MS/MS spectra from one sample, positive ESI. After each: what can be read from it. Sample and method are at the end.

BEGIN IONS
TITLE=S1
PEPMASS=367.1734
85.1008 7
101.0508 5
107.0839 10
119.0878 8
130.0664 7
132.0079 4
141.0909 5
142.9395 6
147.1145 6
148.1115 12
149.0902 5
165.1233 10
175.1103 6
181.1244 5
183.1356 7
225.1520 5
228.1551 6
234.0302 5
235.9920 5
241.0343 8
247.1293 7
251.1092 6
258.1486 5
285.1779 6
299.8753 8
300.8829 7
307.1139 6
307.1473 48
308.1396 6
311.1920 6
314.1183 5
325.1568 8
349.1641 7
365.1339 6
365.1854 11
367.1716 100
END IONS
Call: Tentative composition C17H28NaO7+. A better scan would help confirm this. Elutes at 4.5 min.

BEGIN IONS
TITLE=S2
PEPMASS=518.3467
86.0954 4 C5H12N+
132.1021 11 C6H14NO2+
159.1147 2 C12H15+
171.1144 2 C13H15+
173.0955 2 C12H13O+
173.1339 2
195.1166 4 C15H15+
197.1302 2 C15H17+
199.1451 2 C15H19+
201.1253 2 C14H17O+
211.1424 3
215.1406 3 C15H19O+
241.1197 2 C16H17O2+
241.1546 2
243.1391 3
257.1533 2 C17H21O2+
263.1784 2 C20H23+
289.1954 2
305.2234 5
306.2260 3 C15H32NO5+
323.2364 8 C23H31O+
324.2376 4
333.2153 2
334.2297 2
335.2362 3
351.2309 21
352.2330 4
369.2406 10 C24H33O3+
370.2482 4 C27H32N+
387.2530 6 C27H33NO+•
388.2743 2
447.2926 2 C26H41NO5+•
472.3449 2
500.3430 4
502.3477 4
518.3468 100 precursor
END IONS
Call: C30H48NO6+; most likely C30H47NO6 as [M+H]+. No structure assigned. Likely class: Steroids and steroid derivatives. Elutes at 4.5 min.
Possible structures for C30H47NO6 [M+H]+ (probability): CC(C)CC(NC(=O)CCC(C)C1CCC2C3C(=O)CC4CC(O)CCC4(C)C3CC(=O)C12C)C(=O)O (in silico): 0.07 | CCC(C)C(NC(=O)CCC(C)C1CCC2C3C(=O)CC4CC(O)CCC4(C)C3CC(=O)C12C)C(=O)O (in silico): 0.06 | something else: 0.87

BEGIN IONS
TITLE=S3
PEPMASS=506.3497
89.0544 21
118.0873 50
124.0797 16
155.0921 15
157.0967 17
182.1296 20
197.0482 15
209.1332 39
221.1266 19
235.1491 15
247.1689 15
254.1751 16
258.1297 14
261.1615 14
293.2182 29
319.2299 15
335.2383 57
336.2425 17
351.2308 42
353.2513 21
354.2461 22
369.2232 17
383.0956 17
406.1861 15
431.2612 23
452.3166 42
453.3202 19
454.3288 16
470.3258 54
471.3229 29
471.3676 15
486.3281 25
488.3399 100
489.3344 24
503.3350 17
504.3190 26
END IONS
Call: Composition C29H48NO6+; not identified further. A better scan would help confirm this. Elutes at 4.5 min.

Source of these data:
Organism: Homo sapiens
Instrument: maXis impact HD
Method: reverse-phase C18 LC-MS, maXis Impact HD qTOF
Extract: 90% ethanol-water
Material: stool (fecal swab)
Data set: American Gut Phase 1 - Metabolomics
Tags: human, stool, fecal, metabolome
